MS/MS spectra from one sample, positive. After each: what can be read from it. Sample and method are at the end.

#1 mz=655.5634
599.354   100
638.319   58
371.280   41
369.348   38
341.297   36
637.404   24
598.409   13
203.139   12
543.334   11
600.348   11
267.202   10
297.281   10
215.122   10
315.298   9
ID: The ion is C43H75O4+. This scan alone may not settle the call. Much of the strong signal is not assigned to this ion. Eluted at 1752 s.

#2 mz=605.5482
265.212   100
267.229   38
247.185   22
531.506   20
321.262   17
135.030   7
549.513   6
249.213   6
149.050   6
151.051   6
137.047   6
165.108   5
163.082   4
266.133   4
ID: The ion is C39H73O4+. This scan alone may not settle the call. Much of the strong signal is not assigned to this ion. Eluted at 1755 s.

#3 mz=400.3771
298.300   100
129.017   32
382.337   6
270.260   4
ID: Tentative composition C24H50NO3+. This scan alone may not settle the call. Much of the strong signal is not assigned to this ion. Eluted at 1746 s.

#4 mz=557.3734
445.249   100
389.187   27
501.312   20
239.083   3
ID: Formula candidates: C34H54O4P+ 0.27. Mass differences fit C4H8 to 501.312. Eluted at 1745 s.

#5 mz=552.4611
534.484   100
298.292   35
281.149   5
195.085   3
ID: Tentative composition C33H62NO5+. This scan alone may not settle the call. Much of the strong signal is not assigned to this ion. Eluted at 1748 s.

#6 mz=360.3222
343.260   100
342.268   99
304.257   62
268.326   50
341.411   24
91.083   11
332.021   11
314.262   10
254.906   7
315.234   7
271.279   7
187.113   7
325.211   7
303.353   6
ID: Tentative composition C22H43NNaO+. Another ion of the same compound would help confirm this. Eluted at 1742 s.

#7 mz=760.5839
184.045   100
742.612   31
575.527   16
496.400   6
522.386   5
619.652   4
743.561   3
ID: Tentative composition C42H83NO8P+. This scan alone may not settle the call. Eluted at 1751 s.

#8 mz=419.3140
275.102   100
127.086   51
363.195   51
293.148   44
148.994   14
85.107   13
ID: The ion is C26H43O4+. This scan alone may not settle the call. Much of the strong signal is not assigned to this ion. Eluted at 1755 s.

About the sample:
Sample origin: Homo sapiens
MS platform: LTQ Orbitrap Velos
Preparation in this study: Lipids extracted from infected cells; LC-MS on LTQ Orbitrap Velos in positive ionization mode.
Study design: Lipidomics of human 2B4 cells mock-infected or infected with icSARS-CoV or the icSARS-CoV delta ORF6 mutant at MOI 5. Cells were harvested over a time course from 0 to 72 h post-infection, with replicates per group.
Dose: MOI 5
Material: cells
Time: 72 h post-infection
Method: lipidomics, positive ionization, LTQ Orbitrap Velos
Strain: 2B4
Treatment: icSARS-CoV infection
Data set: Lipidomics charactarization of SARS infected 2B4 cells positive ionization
